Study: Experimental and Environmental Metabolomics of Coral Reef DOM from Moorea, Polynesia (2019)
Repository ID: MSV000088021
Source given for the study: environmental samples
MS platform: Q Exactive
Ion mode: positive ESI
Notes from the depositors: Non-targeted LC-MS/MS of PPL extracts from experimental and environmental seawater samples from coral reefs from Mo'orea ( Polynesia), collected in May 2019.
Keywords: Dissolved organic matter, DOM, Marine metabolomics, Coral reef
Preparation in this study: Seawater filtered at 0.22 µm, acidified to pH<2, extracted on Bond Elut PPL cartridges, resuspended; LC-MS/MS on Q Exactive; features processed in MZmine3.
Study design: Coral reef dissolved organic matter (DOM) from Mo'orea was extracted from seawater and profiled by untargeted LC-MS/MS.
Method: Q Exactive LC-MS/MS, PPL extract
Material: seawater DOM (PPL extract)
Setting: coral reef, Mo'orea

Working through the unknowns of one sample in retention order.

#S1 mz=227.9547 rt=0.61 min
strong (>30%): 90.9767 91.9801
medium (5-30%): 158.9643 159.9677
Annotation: Likely inorganic or metal-containing ion. Confidence 0.80.

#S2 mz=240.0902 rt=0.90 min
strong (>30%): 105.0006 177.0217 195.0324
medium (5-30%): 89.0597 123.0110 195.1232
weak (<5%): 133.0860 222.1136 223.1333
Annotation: Tentative composition C8H18NO5S+. Confidence 0.66.
Fragment ions: 195.0324: C6H11O5S+ loss of C2H7N; 177.0217: C6H9O4S+ loss of C2H9NO; 123.0110: C3H7O3S+; 105.0006: C3H5O2S+; 89.0597: C4H9O2+

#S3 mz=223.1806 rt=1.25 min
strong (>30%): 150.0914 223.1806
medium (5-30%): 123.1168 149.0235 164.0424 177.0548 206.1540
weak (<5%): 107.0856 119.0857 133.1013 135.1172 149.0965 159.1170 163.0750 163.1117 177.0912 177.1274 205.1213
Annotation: Likely formula C13H22N2O ([M+H]+, ion C13H23N2O+). Confidence 0.83.
Fragment ions: 223.1806: precursor; 206.1540: C13H20NO+ loss of NH3; 177.1274: C12H17O+ loss of CH6N2; 163.1117: C11H15O+ loss of C2H8N2; 159.1170: C12H15+ loss of CH8N2O; 150.0914: C9H12NO+ loss of C4H11N; 149.0965: C10H13O+ loss of C3H10N2; 135.1172: C10H15+ loss of C3H8N2O; 133.1013: C10H13+ loss of C3H10N2O; 123.1168: C9H15+; 119.0857: C9H11+; 107.0856: C8H11+
